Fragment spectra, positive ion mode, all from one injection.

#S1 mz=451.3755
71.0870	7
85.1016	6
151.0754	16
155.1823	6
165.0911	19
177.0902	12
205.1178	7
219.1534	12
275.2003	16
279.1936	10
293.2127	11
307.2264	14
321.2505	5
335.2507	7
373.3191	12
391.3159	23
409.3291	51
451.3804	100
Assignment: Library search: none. No formula scored well. Precursor loses C3H6 to 409.3291. Low-mass fragments fit 85.1016 C6H13+. Eluted at 337 s.

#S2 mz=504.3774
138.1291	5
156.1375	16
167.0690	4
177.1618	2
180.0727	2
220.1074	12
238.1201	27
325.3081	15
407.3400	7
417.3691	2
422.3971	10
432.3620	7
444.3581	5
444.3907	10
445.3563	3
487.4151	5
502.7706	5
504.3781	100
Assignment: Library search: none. Formula candidates: C29H50N3O4+ (67% of fragment height). Precursor loses C2H4O2 to 444.3581. Eluted at 342 s.

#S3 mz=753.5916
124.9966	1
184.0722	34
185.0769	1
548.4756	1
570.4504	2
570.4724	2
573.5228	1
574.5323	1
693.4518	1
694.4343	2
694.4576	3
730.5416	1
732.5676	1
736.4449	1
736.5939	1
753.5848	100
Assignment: C43H82N2O6P+; most likely C43H81N2O6P as [M+H]+. No structure assigned. Eluted at 342 s.
Peaks: m/z 184.0722 C5H15NO4P+ | m/z 753.5848 C43H82N2O6P+ precursor

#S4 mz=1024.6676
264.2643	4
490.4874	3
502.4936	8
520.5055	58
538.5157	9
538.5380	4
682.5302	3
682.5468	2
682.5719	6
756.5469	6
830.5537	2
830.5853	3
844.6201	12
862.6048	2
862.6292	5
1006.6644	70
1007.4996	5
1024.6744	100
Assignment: C52H98NO18+; most likely C52H97NO18 as [M+H]+. No structure assigned. Eluted at 344 s.
Candidates for C52H97NO18 [M+H]+, with the chance of each: CCCCCCCCCCCCCC=CC(O)C(COC1OC(CO)C(OC2OC(CO)C(OC3OC(CO)C(O)C(O)C3O)C(O)C2O)C(O)C1O)NC(=O)CCCCCCCCCCCCCCC 0.10 | other 0.90
Peaks: m/z 756.5469 C38H78NO13+ | m/z 830.5853 C41H84NO15+ | m/z 844.6201 C46H86NO12+ | m/z 862.6292 C46H88NO13+ | m/z 1006.6644 C52H96NO17+ | m/z 1024.6744 C52H98NO18+ precursor

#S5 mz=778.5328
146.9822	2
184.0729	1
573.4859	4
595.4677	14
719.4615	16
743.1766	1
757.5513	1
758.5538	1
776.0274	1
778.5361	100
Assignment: Ion formula probably C42H78NNaO8P+. Eluted at 344 s.
Peaks: m/z 146.9822 C2H5NaO4P+ | m/z 719.4615 C39H69NaO8P+ | m/z 778.5361 C42H78NNaO8P+ precursor

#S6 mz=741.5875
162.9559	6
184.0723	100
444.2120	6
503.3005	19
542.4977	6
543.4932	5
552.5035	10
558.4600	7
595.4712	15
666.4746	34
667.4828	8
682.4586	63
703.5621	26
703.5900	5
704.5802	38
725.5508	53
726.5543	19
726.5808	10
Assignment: Ion formula probably C40H83N2NaO6P+. Eluted at 347 s.

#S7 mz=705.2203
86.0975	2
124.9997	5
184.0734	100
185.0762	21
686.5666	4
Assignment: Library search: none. Formula candidates: C38H38KN2O9+ (85% of fragment height). Eluted at 350 s.

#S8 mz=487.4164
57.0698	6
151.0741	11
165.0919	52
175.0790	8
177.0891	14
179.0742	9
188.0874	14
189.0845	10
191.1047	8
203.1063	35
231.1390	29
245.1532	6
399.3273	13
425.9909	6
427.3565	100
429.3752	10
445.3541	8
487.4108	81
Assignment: Ion formula probably C32H55O3+. Eluted at 352 s.
Candidates for C32H54O3 [M+H]+, with the chance of each: C=CCOCc1c(O)c(C)c(C)c2c1CCC(C)(CCCC(C)CCCC(C)CCCC(C)C)O2 0.21 | Cc1c(C)c2c(c(C)c1OCC1CO1)CCC(C)(CCCC(C)CCCC(C)CCCC(C)C)O2 0.19 | Cc1c(C)c2c(c(C)c1O)CC(CC1CO1)C(C)(CCCC(C)CCCC(C)CCCC(C)C)O2 0.08 | Cc1c(C)c2c(c(C)c1O)CC(OC1CC1)C(C)(CCCC(C)CCCC(C)CCCC(C)C)O2 0.06 | other 0.46
Peaks: m/z 57.0698 C4H9+ | m/z 165.0919 C10H13O2+ | m/z 203.1063 C13H15O2+ | m/z 231.1390 C15H19O2+ | m/z 245.1532 C16H21O2+ | m/z 399.3273 C27H43O2+ | m/z 427.3565 C29H47O2+ | m/z 429.3752 C29H49O2+ | m/z 487.4108 C32H55O3+ precursor

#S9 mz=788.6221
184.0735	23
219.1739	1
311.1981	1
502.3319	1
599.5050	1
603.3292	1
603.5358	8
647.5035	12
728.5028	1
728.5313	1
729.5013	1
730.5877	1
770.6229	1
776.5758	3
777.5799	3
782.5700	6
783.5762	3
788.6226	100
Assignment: Tentatively the lipid SM 38:3;O3 (C43H83N2O7P, [M+NH4]+). This scan alone may not settle the call. Eluted at 356 s.
Peaks: m/z 184.0735 C5H15NO4P+ | m/z 502.3319 C26H49NO6P+ | m/z 603.5358 C39H71O4+ | m/z 647.5035 C36H72O7P+ | m/z 788.6226 C43H87N3O7P+ precursor

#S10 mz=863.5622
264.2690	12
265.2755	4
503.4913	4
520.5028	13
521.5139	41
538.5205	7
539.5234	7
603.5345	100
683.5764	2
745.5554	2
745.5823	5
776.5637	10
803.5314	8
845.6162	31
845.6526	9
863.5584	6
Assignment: Tentatively the lipid PI 36:2 (C45H83O13P, [M+H]+). Eluted at 359 s.
Peaks: m/z 520.5028 C38H64+• | m/z 603.5345 C39H71O4+ | m/z 745.5823 C42H81O10+ | m/z 863.5584 C45H84O13P+ precursor

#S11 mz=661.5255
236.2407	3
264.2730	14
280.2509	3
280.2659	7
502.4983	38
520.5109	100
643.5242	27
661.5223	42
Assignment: Probably PE-Cer 34:1;O2, C36H73N2O6P, as [M+H]+. Eluted at 359 s.
Peaks: m/z 502.4983 C34H64NO+ | m/z 520.5109 C34H66NO2+ | m/z 661.5223 C36H74N2O6P+ precursor

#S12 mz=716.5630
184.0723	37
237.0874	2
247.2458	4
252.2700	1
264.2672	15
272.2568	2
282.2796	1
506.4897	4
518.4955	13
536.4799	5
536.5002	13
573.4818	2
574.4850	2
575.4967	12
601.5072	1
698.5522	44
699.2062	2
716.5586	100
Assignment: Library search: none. No formula scored well. Precursor loses H2O to 698.5522, C6H12O6 to 536.5002. Eluted at 359 s.

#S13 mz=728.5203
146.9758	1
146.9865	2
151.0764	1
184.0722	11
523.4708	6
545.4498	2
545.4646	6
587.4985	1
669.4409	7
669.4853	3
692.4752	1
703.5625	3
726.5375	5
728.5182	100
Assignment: C40H75NO8P+; most likely C40H74NO8P as [M+H]+. No structure assigned. Eluted at 360 s.
Peaks: m/z 151.0764 C9H11O2+ | m/z 184.0722 C5H15NO4P+ | m/z 523.4708 C33H63O4+ | m/z 669.4853 C38H70O7P+ | m/z 728.5182 C40H75NO8P+ precursor

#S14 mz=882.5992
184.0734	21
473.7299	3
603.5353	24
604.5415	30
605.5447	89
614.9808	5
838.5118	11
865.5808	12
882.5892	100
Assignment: Ion formula probably C45H87NO13P+. The selected precursor is its M+2 isotope peak. Eluted at 361 s.

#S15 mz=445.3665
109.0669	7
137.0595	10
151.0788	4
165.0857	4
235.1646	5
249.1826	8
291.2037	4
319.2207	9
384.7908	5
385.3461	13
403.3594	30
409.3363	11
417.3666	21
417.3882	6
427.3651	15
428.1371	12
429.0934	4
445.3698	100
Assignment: Ion formula probably C29H49O3+. Eluted at 362 s.

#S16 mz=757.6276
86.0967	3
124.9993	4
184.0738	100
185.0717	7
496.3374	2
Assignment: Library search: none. Formula candidates: C43H85N2O8+ (80% of fragment height). Eluted at 375 s.

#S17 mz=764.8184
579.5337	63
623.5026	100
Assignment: C51H106NO2+; most likely C51H102O2 as [M+NH4]+. No structure assigned. Some main peaks are unassigned, so the spectrum may be mixed. Eluted at 377 s.

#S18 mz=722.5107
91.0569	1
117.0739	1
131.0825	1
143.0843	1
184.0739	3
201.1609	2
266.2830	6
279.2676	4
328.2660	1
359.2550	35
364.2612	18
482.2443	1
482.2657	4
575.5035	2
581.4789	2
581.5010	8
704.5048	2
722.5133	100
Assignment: The ion is C41H73NO7P+. Eluted at 382 s.

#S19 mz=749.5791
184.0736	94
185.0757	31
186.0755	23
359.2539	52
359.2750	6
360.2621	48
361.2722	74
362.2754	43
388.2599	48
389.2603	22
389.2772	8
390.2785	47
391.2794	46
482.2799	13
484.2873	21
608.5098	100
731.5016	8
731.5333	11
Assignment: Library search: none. Formula candidates: C40H82N2O8P+ (87% of fragment height). Eluted at 383 s.

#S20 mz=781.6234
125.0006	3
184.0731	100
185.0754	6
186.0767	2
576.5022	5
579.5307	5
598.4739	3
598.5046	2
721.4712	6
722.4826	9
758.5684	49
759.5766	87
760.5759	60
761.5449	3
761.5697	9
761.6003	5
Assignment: Tentatively the lipid SM 40:4;O2 (C45H85N2O6P, [M+H]+). Eluted at 383 s.

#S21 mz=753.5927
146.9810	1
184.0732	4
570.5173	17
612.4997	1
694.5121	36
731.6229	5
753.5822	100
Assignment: Probably SM 36:1;O2, C41H83N2O6P, as [M+Na]+. Eluted at 390 s.
Peaks: m/z 694.5121 C38H74NNaO6P+ | m/z 753.5822 C41H83N2NaO6P+ precursor

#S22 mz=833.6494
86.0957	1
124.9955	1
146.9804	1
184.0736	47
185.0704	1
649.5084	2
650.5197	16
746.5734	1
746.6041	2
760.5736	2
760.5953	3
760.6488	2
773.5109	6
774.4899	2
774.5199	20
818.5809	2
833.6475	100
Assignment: Tentatively the lipid SM 44:6;O2 (C49H89N2O6P, [M+H]+). Eluted at 397 s.
Peaks: m/z 184.0736 C5H15NO4P+ | m/z 649.5084 C38H70N2O4P+ | m/z 760.5953 C46H83NO5P+ | m/z 833.6475 C49H90N2O6P+ precursor

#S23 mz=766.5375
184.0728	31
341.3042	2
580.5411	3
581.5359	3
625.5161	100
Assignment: The ion is C43H77NO8P+. Eluted at 401 s.

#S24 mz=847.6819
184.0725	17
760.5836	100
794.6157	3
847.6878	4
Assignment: Probably PC 39:1, C47H92NO8P, as [M+NH4]+. This scan alone may not settle the call. Eluted at 404 s.
Peaks: m/z 184.0725 C5H15NO4P+ | m/z 760.5836 C42H83NO8P+ | m/z 847.6878 C47H96N2O8P+ precursor

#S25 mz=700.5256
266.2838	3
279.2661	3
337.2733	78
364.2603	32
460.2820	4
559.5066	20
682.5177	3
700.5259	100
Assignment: Tentatively the lipid PE O-34:3 (C39H74NO7P, [M+H]+). Eluted at 405 s.
Peaks: m/z 337.2733 C21H37O3+ | m/z 364.2603 C18H39NO4P+ | m/z 460.2820 C23H43NO6P+ | m/z 559.5066 C37H67O3+ | m/z 700.5259 C39H75NO7P+ precursor

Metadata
Organism: Homo sapiens
This injection: clinical group: metabolic syndrome; material: plasma; time: visit 3
Study: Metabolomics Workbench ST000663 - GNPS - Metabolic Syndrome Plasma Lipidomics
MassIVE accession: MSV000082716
